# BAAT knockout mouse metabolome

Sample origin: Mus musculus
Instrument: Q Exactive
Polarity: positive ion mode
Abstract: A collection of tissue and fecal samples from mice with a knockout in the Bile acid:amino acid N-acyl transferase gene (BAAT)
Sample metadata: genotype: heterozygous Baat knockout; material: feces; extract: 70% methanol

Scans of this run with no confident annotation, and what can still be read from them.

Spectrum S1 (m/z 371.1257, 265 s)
166.0860, 100 [C9H12NO2+]
148.0755, 27 [C9H10NO+]
291.1691, 12 [C16H23N2O3+ (SO3 lost)]
106.0650, 9 [C7H8N+]
81.0696, 5 [C6H9+]
95.0491, 5 [C6H7O+]
84.0805, 5 [C5H10N+]
95.0852, 4 [C7H11+]
86.0963, 4
67.0542, 4
Assignment: Best ion formula, uncertain: C16H23N2O6S+. Another ion of the same compound would help confirm this. (p = 0.66)

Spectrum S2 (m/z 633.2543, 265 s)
615.2430, 100 [C33H35N4O8+ (H2O lost)]
474.1657, 39 [C26H24N3O6+]
414.1434, 28 [C24H20N3O4+]
456.1538, 27 [C26H22N3O5+]
597.2322, 26 [C33H33N4O7+ (2 H2O lost)]
428.1595, 12 [C25H22N3O4+]
396.1312, 11 [C21H20N2O6+•]
386.1471, 11 [C20H22N2O6+•]
122.0599, 10 [C7H8NO+]
86.0960, 9 [C5H12N+]
Assignment: C33H37N4O9+; most likely C33H36N4O9 as [M+H]+. No structure assigned. (p = 0.83)

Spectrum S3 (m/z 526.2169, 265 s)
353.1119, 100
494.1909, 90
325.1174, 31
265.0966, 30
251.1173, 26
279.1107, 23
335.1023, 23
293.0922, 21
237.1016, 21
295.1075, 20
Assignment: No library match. Tentative formulas, best first: C27H32N3O8+, score 0.32. Mass differences fit CH4O to 494.1909.

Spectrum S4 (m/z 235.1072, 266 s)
235.1075, 100 [C12H15N2O3+ (precursor)]
217.0969, 54 [C12H13N2O2+ (H2O lost)]
191.0812, 54 [C10H11N2O2+ (C2H4O lost)]
147.0911, 29 [C9H11N2+ (C3H4O3 lost)]
107.0854, 19 [C8H11+]
119.0854, 18 [C9H11+]
93.0697, 18 [C7H9+]
173.0704, 14 [C10H9N2O+ (C2H6O2 lost)]
105.0697, 13 [C8H9+]
121.1009, 13 [C9H13+]
Assignment: C12H15N2O3+; most likely C12H14N2O3 as [M+H]+. No structure assigned. A better scan would help confirm this. (p = 0.82).
Possible structures for C12H14N2O3 [M+H]+ (probability): 4-(2-hydroxyethyl)-6,7-dimethyl-1H-quinoxaline-2,3-dione, Cc1cc2[nH]c(=O)c(=O)n(CCO)c2cc1C: 40%; 6-methyl-4-morpholin-4-yl-1H-furo[3,4-c]pyridin-3-one, Cc1cc2c(c(N3CCOCC3)n1)C(=O)OC2: 7%; 2-ethyl-1-(2-hydroxyethyl)benzimidazole-4-carboxylic acid, CCc1nc2c(C(=O)O)cccc2n1CCO: 3%; something else: 50%

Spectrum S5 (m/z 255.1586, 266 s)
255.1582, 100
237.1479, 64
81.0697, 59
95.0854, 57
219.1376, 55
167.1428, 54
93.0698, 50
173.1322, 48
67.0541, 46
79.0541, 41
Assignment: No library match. No confident formula. Mass differences fit H2O to 237.1479, 2 H2O to 219.1376. By mass alone: 167.1428 C11H19O+, 95.0854 C7H11+, 93.0698 C7H9+, 81.0697 C6H9+, 79.0541 C6H7+, 67.0541 C5H7+.

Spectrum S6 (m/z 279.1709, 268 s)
86.0962, 100 [C5H12N+]
120.0806, 35 [C8H10N+]
149.0232, 16 [C8H5O3+]
81.0696, 9 [C6H9+]
84.0805, 8 [C5H10N+]
166.0862, 7 [C9H12NO2+]
108.0439, 7 [C6H6NO+]
279.1689, 6 [C15H23N2O3+ (precursor)]
204.0430, 6
79.0541, 6 [C6H7+]
Assignment: Best ion formula, uncertain: C15H23N2O3+. A better scan would help confirm this. (p = 0.70).
Possible structures for C15H22N2O3 [M+H]+ (probability): H-Leu-Phe-OH, CC(C)CC(N)C(=O)NC(Cc1ccccc1)C(=O)O: 20%; Phenylalanylisoleucine, CCC(C)C(NC(=O)C(N)Cc1ccccc1)C(=O)O: 7%; H-Ile-Phe, CCC(C)C(N)C(=O)NC(Cc1ccccc1)C(=O)O: 5%; something else: 68%

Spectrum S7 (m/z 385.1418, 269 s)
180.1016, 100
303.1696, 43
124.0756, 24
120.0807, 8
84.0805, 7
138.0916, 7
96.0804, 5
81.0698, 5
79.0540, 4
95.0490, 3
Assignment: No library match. Tentative formulas, best first: C17H25N2O6S+, score 0.57. Top candidate: [M+H]+ of C17H24N2O6S. Assuming C17H25N2O6S+: peaks explained: 303.1696 C17H23N2O3+, 180.1016 C10H14NO2+, 138.0916 C8H12NO+, 124.0756 C7H10NO+, 120.0807 C8H10N+, 96.0804 C6H10N+, 84.0805 C5H10N+, 81.0698 C6H9+, 79.0540 C6H7+.

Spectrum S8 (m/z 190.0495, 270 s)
162.0547, 100 [C9H8NO2+ (CO lost)]
190.0495, 52 [C10H8NO3+ (precursor)]
144.0442, 14 [C9H6NO+ (CH2O2 lost)]
116.0493, 11 [C8H6N+ (C2H2O3 lost)]
149.0231, 2
Assignment: [M+H]+ of C10H7NO3, probably Kynurenic acid, O=C(O)c1cc(=O)c2ccccc2[nH]1. (p = 0.79).
Possible structures for C10H7NO3 [M+H]+ (probability): Kynurenic acid, O=C(O)c1cc(=O)c2ccccc2[nH]1: 79%; 8-hydroxy-2-quinolinecarboxylic acid, O=C(O)c1ccc2cccc(O)c2n1: 5%; something else: 16%

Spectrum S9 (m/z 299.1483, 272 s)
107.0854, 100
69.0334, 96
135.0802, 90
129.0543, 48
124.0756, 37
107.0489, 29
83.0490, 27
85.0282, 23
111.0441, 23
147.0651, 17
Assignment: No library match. No confident formula. By mass alone: 147.0651 C6H11O4+, 135.0802 C9H11O+, 129.0543 C6H9O3+, 124.0756 C7H10NO+, 111.0441 C6H7O2+, 107.0854 C8H11+, 107.0489 C7H7O+, 85.0282 C4H5O2+, 83.0490 C5H7O+, 69.0334 C4H5O+.

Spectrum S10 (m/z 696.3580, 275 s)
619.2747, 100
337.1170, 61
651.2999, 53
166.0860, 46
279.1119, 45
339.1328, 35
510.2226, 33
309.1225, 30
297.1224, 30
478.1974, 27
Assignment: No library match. No confident formula. Mass differences fit C2H7N to 651.2999.

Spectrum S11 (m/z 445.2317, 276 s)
137.0595, 100 [C8H9O2+]
72.0806, 85 [C4H10N+]
267.1697, 53 [C14H23N2O3+]
250.1433, 52 [C14H20NO3+]
445.2326, 42 [C24H33N2O6+ (precursor)]
179.0705, 16 [C10H11O3+]
84.0806, 8 [C5H10N+]
70.0651, 8 [C4H8N+]
86.0963, 5 [C5H12N+]
95.0485, 4
Assignment: Tentatively JBIR-94, COc1cc(CCC(=O)NCCCCNC(=O)CCc2ccc(O)c(OC)c2)ccc1O (C24H32N2O6, [M+H]+). Class: Phenols. (p = 0.68).
Possible structures for C24H32N2O6 [M+H]+ (probability): JBIR-94, COc1cc(CCC(=O)NCCCCNC(=O)CCc2ccc(O)c(OC)c2)ccc1O: 68%; something else: 32%

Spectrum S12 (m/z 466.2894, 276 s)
466.2900, 100 [C24H40N3O6+ (precursor)]
110.0711, 79 [C5H8N3+]
156.0764, 30 [C6H10N3O2+]
95.0601, 11 [C5H7N2+]
448.2769, 7
83.0601, 7 [C4H7N2+]
420.2863, 6 [C23H38N3O4+ (CH2O2 lost)]
67.0542, 6 [C5H7+]
81.0697, 6 [C6H9+]
93.0444, 5 [C5H5N2+]
Assignment: Best ion formula, uncertain: C24H40N3O6+. (p = 0.64)

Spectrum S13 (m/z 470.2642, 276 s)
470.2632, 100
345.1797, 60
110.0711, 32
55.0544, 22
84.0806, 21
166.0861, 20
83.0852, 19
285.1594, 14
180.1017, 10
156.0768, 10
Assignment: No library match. Tentative formulas, best first: C26H36N3O5+, score 0.51. Assuming C26H36N3O5+: main product ions: 345.1797 C19H25N2O4+, 285.1594 C17H21N2O2+, 180.1017 C10H14NO2+, 166.0861 C9H12NO2+, 156.0768 C6H10N3O2+, 110.0711 C5H8N3+, 84.0806 C5H10N+, 83.0852 C6H11+, 55.0544 C4H7+.

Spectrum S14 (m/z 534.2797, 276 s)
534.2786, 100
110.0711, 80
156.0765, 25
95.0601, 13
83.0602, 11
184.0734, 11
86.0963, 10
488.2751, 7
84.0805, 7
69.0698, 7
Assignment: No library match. Tentative formulas, best first: C27H40N3O8+, score 0.67. Top candidate: [M+H]+ of C27H39N3O8. Assuming C27H40N3O8+: fragments: 488.2751 C26H38N3O6+, 156.0765 C6H10N3O2+, 110.0711 C5H8N3+, 95.0601 C5H7N2+, 86.0963 C5H12N+, 84.0805 C5H10N+, 83.0602 C4H7N2+, 69.0698 C5H9+.

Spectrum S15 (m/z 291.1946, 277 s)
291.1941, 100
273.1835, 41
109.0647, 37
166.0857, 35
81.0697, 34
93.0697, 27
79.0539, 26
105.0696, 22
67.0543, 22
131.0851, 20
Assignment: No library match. No confident formula. Mass differences fit H2O to 273.1835. By mass alone: 131.0851 C10H11+, 109.0647 C7H9O+, 105.0696 C8H9+, 93.0697 C7H9+, 81.0697 C6H9+, 79.0539 C6H7+, 67.0543 C5H7+.

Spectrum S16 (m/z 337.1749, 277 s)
164.0703, 100 [C9H10NO2+]
182.0809, 90 [C9H12NO3+]
136.0755, 47 [C8H10NO+]
124.0756, 17 [C7H10NO+]
81.0697, 14 [C6H9+]
263.1164, 10
93.0696, 10 [C7H9+]
109.1011, 10 [C8H13+]
121.1009, 9 [C9H13+]
107.0854, 9 [C8H11+]
Assignment: Best ion formula, uncertain: C17H25N2O5+. Another ion of the same compound would help confirm this. (p = 0.81)

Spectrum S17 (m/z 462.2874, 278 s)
150.0581, 100 [C5H12NO2S+]
104.0527, 51 [C4H10NS+]
133.0316, 47 [C5H9O2S+]
56.0496, 33 [C3H6N+]
61.0107, 15 [C2H5S+]
102.0548, 10 [C4H8NO2+]
55.0544, 7 [C4H7+]
97.1011, 6 [C7H13+]
189.1112, 6 [C9H17O4+]
71.0854, 5 [C5H11+]
Assignment: Best ion formula, uncertain: C23H44NO6S+. (p = 0.72)

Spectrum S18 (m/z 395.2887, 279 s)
377.2787, 100 [C22H37N2O3+ (H2O lost)]
395.2919, 90 [C22H39N2O4+ (precursor)]
72.0806, 69 [C4H10N+]
93.0696, 40 [C7H9+]
359.2681, 37 [C22H35N2O2+ (2 H2O lost)]
79.0541, 33 [C6H7+]
81.0697, 30 [C6H9+]
67.0542, 28 [C5H7+]
95.0487, 25 [C6H7O+]
121.1009, 22 [C9H13+]
Assignment: Best ion formula, uncertain: C22H39N2O4+. A better scan would help confirm this. (p = 0.77)

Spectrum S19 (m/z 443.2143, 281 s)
345.1834, 100
177.0544, 53 [C10H9O3+]
57.0700, 38 [C4H9+]
261.1261, 33 [C19H17O+]
145.0282, 28 [C9H5O2+]
267.1696, 20 [C14H23N2O3+]
142.0860, 19 [C7H12NO2+]
159.0584, 18
85.0646, 18 [C5H9O+]
359.1025, 15
Assignment: Composition C24H31N2O6+; not identified further. (p = 1.00)

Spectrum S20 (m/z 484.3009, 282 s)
484.3010, 100 [C24H42N3O7+ (precursor)]
110.0712, 86 [C5H8N3+]
156.0767, 22 [C6H10N3O2+]
438.2960, 13 [C23H40N3O5+ (CH2O2 lost)]
95.0601, 11 [C5H7N2+]
83.0601, 11 [C4H7N2+]
67.0542, 6 [C5H7+]
55.0545, 5 [C4H7+]
69.0699, 5 [C5H9+]
150.0584, 4
Assignment: C24H42N3O7+; most likely C24H41N3O7 as [M+H]+. No structure assigned. Class: Carboxylic acids and derivatives. A better scan would help confirm this. (p = 0.77)

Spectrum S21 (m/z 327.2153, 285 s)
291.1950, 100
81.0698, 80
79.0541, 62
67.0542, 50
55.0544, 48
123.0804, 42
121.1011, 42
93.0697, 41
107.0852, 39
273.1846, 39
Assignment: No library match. No confident formula. Mass differences fit 2 H2O to 291.1950, 3 H2O to 273.1846. By mass alone: 123.0804 C8H11O+, 121.1011 C9H13+, 107.0852 C8H11+, 93.0697 C7H9+, 81.0698 C6H9+, 79.0541 C6H7+, 67.0542 C5H7+, 55.0544 C4H7+.

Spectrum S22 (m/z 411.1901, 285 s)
177.0543, 100 [C10H9O3+ feruloyl acylium]
145.0282, 58 [C9H5O2+]
147.0438, 52 [C9H7O2+ coumaroyl acylium]
235.1434, 28 [C13H19N2O2+]
265.1539, 23 [C14H21N2O3+]
117.0333, 19 [C8H5O+]
119.0489, 11 [C8H7O+]
411.1887, 8 [C23H27N2O5+ (precursor)]
149.0595, 7 [C9H9O2+]
72.0806, 6 [C4H10N+]
Assignment: [M+H]+ of C23H26N2O5, probably COc1cc(C=CC(=O)NCCCCNC(=O)C=Cc2ccc(O)cc2)ccc1O. Class: Cinnamic acids and derivatives. (p = 0.73).
Possible structures for C23H26N2O5 [M+H]+ (probability): COc1cc(C=CC(=O)NCCCCNC(=O)C=Cc2ccc(O)cc2)ccc1O: 73%; Coumaroyl feruloylputrescine, COc1cc(C=CC(=O)N(CCCCN)C(=O)C=Cc2ccc(O)cc2)ccc1O: 4%; something else: 23%

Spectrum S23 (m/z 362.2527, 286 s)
291.1943, 100 [C18H27O3+ (H9NO3 lost)]
309.2051, 77 [C18H29O4+ (2 H2O + NH3 lost)]
81.0697, 71 [C6H9+]
69.0699, 47 [C5H9+]
67.0540, 45 [C5H7+]
55.0544, 45 [C4H7+]
79.0540, 44 [C6H7+]
93.0696, 43 [C7H9+]
173.1168, 41 [C9H17O3+]
137.0955, 40 [C9H13O+]
Assignment: Tentatively delta14-9-PhytoF, CCC(O)C=CC(O)C1CC(O)C(CCCCCCCC(=O)O)O1 or a related isomer (C18H32O6, [M+NH4]+). (p = 0.52).
Possible structures for C18H32O6 [M+NH4]+ (probability): delta14-10-PhytoF, CCC(O)C=CC1OC(C(O)CCCCCCCC(=O)O)CC1O: 12%; delta14-9-PhytoF, CCC(O)C=CC(O)C1CC(O)C(CCCCCCCC(=O)O)O1: 6%; FA 18:2+4O, CCC(O)C1CC(O)C(C=CC(O)CCCCCCCC(=O)O)O1: 6%; delta10-13-PhytoF, CCC1OC(C(O)C=CC(O)CCCCCCCC(=O)O)CC1O: 5%; something else: 71%

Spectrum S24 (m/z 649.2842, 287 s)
617.2585, 100 [C33H37N4O8+ (CH4O lost)]
305.1478, 67
177.0543, 42 [C10H9O3+]
418.1743, 27 [C24H24N3O4+]
265.1541, 26 [C14H21N2O3+]
287.1390, 25 [C16H19N2O3+]
145.0279, 22 [C9H5O2+]
227.1168, 22 [C14H15N2O+]
417.1662, 22 [C21H25N2O7+]
204.0654, 21 [C11H10NO3+]
Assignment: C34H41N4O9+; most likely C34H40N4O9 as [M+H]+. No structure assigned. (p = 0.70)

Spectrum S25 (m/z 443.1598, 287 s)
177.0543, 100 [C10H9O3+]
178.0577, 69
145.0282, 64 [C9H5O2+]
146.0315, 40
266.1571, 28 [C15H24NOS+]
345.1831, 26 [C16H29N2O4S+ (H3PO4 lost)]
117.0333, 25 [C8H5O+]
265.1537, 17 [C14H21N2O3+]
179.0595, 14
118.0367, 12
Assignment: C16H32N2O8PS+; most likely C16H31N2O8PS as [M+H]+. No structure assigned. A better scan would help confirm this. (p = 0.88)

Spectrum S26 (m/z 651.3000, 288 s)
619.2740, 100 [C33H39N4O8+ (CH4O lost)]
279.1116, 56 [C17H15N2O2+]
337.1175, 48 [C19H17N2O4+]
478.1966, 45 [C26H28N3O6+]
166.0860, 43 [C9H12NO2+]
510.2234, 33 [C27H32N3O7+]
339.1324, 33 [C19H19N2O4+]
309.1227, 31 [C18H17N2O3+]
297.1226, 31 [C17H17N2O3+]
140.0703, 25 [C7H10NO2+]
Assignment: C34H43N4O9+; most likely C34H42N4O9 as [M+H]+. No structure assigned. (p = 0.81).
Possible structures for C34H42N4O9 [M+H]+ (probability): COC(=O)C1C(=O)c2c([nH]c(CC3NC(=O)C(C)=C3CCO)c2C)C1c1[nH]c(CC2NC(=O)C(CCO)=C2C)c(C)c1CCC(=O)O (in silico): 6%; COC(=O)C1C(=O)c2c([nH]c(Cc3[nH]c(C=O)c(C)c3CCO)c2C)C1c1[nH]c(CC2NC(=O)C(CO)C2C)c(C)c1CCC(=O)O (in silico): 4%; something else: 90%

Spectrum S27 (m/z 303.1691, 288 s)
180.1015, 100 [C10H14NO2+]
257.1277, 35 [C15H17N2O2+ (C2H6O lost)]
124.0755, 25 [C7H10NO+]
285.1227, 15
229.1331, 12 [C14H17N2O+ (C3H6O2 lost)]
138.0910, 10 [C8H12NO+]
120.0806, 9 [C8H10N+]
95.0489, 8 [C6H7O+]
303.1682, 7 [C17H23N2O3+ (precursor)]
121.0884, 6
Assignment: Best ion formula, uncertain: C17H23N2O3+. May be an in-source fragment. (p = 0.75)

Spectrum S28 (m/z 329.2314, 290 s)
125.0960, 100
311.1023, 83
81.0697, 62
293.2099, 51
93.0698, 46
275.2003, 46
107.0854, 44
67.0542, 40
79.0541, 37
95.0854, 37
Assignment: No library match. No confident formula. Mass differences fit 2 H2O to 293.2099, 3 H2O to 275.2003. By mass alone: 125.0960 C8H13O+, 107.0854 C8H11+, 95.0854 C7H11+, 93.0698 C7H9+, 81.0697 C6H9+, 79.0541 C6H7+, 67.0542 C5H7+.

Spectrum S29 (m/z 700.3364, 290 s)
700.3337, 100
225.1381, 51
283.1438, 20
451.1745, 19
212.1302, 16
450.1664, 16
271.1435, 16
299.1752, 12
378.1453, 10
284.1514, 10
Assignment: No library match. No confident formula.

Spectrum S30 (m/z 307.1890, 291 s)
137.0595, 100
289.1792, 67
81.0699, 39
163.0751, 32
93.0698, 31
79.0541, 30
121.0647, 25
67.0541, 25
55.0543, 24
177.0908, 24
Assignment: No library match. No confident formula. Mass differences fit H2O to 289.1792. By mass alone: 121.0647 C8H9O+, 93.0698 C7H9+, 81.0699 C6H9+, 79.0541 C6H7+, 67.0541 C5H7+, 55.0543 C4H7+.

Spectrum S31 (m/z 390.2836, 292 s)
104.0704, 100 [C4H10NO2+]
86.0599, 50 [C4H8NO+]
390.2838, 28 [C20H40NO6+ (precursor)]
204.1589, 16 [C10H22NO3+]
58.0653, 14 [C3H8N+]
276.1800, 5 [C13H26NO5+]
130.0648, 3
74.0599, 3
81.0697, 2
56.0496, 2
Assignment: Best ion formula, uncertain: C20H40NO6+. A better scan would help confirm this. (p = 0.68)

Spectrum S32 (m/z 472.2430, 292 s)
180.1015, 100 [C10H14NO2+]
347.1589, 31 [C18H23N2O5+]
303.1696, 26 [C17H23N2O3+]
124.0755, 11 [C7H10NO+]
472.2416, 9 [C25H34N3O6+ (precursor)]
138.0910, 7 [C8H12NO+]
168.0652, 6 [C8H10NO3+]
108.0442, 6 [C6H6NO+]
120.0806, 5 [C8H10N+]
121.0883, 3
Assignment: Best ion formula, uncertain: C25H34N3O6+. Another ion of the same compound would help confirm this. (p = 0.69)

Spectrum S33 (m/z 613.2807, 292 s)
462.2658, 100
126.0217, 59 [C2H8NO3S+]
480.2762, 53
498.2875, 42
337.2510, 38
319.2411, 21
209.1315, 19
516.2974, 17 [C26H46NO7S+ (H3NO3S lost)]
227.1421, 17 [C16H19O+]
208.0628, 13
Assignment: Composition C26H49N2O10S2+; not identified further. (p = 0.97)

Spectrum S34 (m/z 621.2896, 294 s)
603.2782, 100 [C33H39N4O7+ (H2O lost)]
279.1119, 58 [C17H15N2O2+]
339.1340, 46 [C19H19N2O4+]
436.2211, 45 [C25H30N3O4+]
297.1227, 39 [C17H17N2O3+]
164.0701, 35 [C9H10NO2+]
311.1378, 33 [C18H19N2O3+]
478.1931, 31
166.0860, 28 [C9H12NO2+]
313.1534, 25 [C18H21N2O3+]
Assignment: Best ion formula, uncertain: C33H41N4O8+. (p = 0.71)
